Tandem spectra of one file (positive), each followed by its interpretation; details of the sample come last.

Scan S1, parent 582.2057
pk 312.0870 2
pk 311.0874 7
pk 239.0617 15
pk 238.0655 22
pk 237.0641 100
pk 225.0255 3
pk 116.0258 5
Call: No confident formula. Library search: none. Retention 6.9 min.

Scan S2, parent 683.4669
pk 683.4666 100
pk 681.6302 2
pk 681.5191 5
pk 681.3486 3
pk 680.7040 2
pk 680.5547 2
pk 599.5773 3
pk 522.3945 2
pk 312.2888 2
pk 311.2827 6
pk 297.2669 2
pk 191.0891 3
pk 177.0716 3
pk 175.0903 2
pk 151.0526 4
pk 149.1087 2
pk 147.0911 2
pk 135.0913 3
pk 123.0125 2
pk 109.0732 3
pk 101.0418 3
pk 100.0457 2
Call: Small ions: 147.0911 C9H11N2+, 135.0913 C8H11N2+. No confident formula. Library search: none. Retention 7.2 min.

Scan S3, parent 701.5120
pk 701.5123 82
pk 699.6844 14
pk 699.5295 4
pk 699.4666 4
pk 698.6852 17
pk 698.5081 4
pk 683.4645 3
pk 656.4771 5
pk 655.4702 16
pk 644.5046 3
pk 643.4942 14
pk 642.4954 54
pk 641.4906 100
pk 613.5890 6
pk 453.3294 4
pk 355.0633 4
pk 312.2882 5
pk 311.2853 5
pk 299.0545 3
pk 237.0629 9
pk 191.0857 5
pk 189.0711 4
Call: Mass differences fit C2H6O to 655.4702, C2H4O2 to 641.4906. No confident formula. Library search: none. Retention 7.4 min.

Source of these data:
Organism or sample type: Lyngbya sp.
Instrument: impact HD
Setting: Papua New Guinea
Material: cyanobacterial biomass
Extract: dichloromethane-methanol (2:1)
Shrimp association: shrimp
Latitude and longitude as deposited: 4.27 S, 152.34 E
Study: Moorena bouillonii extracts
MassIVE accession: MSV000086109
